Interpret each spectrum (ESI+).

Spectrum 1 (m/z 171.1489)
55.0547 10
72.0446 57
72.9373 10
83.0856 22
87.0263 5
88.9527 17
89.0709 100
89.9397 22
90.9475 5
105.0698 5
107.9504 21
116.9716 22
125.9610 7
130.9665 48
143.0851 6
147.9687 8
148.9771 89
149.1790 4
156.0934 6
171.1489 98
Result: Tentatively 3-Cyclohexyl-1,1-dimethylurea, CN(C)C(=O)NC1CCCCC1 (C9H18N2O, [M+H]+). Eluted at 317 s.

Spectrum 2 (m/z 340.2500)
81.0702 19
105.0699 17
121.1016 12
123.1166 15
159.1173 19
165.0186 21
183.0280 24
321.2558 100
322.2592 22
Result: By mass alone: 123.1166 C9H15+, 121.1016 C9H13+, 105.0699 C8H9+, 81.0702 C6H9+. No confident formula. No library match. Eluted at 321 s.

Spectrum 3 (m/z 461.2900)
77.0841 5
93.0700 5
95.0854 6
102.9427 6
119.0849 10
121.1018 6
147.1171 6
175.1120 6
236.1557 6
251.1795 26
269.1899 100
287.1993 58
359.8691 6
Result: C27H41O6+; most likely C27H40O6 as [M+H]+. No structure assigned. Confidence 0.84. Eluted at 322 s.
Peak assignments: 287.1993 C19H27O2+ (loss of C8H14O4) | 269.1899 C19H25O+ (loss of C8H16O5) | 251.1795 C19H23+ | 175.1120 C12H15O+ | 147.1171 C11H15+ | 121.1018 C9H13+ | 119.0849 C9H11+ | 95.0854 C7H11+ | 93.0700 C7H9+

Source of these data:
Organism or sample type: Mus musculus
MS platform: Q Exactive
Strain: C57BL/6N
Time: surgery
Latitude and longitude as deposited: 42.06 N, 87.67 W
Sleep: ad libitum
Extract: methanol-water (1:1)
Method: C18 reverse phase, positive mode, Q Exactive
Treatment: MV
Material: stool
Project: ONR Primary - Stool
Repository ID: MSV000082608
